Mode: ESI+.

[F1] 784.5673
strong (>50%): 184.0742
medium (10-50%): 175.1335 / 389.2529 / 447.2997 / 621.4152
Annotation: Tentatively arachidonoyl monothiophosphatidylcholine, CCCCCC=CCC=CCC=CCC=CCCCC(=O)SC(COCCCCCCCCCCCCCCCC)COP(=O)(O)OCC[N+](C)(C)C or a related isomer (C44H83NO6PS, [M]+). RT = 10.2 min.
Peaks:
- 175.1335 C9H19O3+
- 184.0742 C5H15NO4P+
- 389.2529 C24H37O2S+
- 447.2997 C27H44O3P+

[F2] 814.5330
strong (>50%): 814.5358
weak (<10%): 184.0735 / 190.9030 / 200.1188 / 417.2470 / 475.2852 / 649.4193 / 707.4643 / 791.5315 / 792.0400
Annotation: Best ion formula, uncertain: C45H78NNaO8P+. RT = 10.6 min.
Peaks:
- 475.2852 C27H42NO4P+•
- 814.5358 C45H78NNaO8P+ precursor

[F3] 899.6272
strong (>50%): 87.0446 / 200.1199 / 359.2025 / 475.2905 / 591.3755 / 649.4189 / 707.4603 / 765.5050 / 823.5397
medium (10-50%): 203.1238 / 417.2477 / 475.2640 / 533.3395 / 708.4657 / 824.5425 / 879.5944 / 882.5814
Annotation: Tentatively the lipid PC 44:10 (C52H84NO8P, [M+NH4]+). RT = 11.1 min.
Peaks:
- 87.0446 C4H7O2+
- 359.2025 C25H27O2+
- 475.2640 C34H35O2+
- 475.2905 C23H44N2O6P+
- 591.3755 C29H56N2O8P+
- 708.4657 C42H65N2O5P+•
- 824.5425 C48H77N2O7P+•

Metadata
Mass spectrometer: maXis
Method: C18 RP-UHPLC, positive, maXis Impact
Run type: blank
Title: GFOP - Food - Plate7 cheese
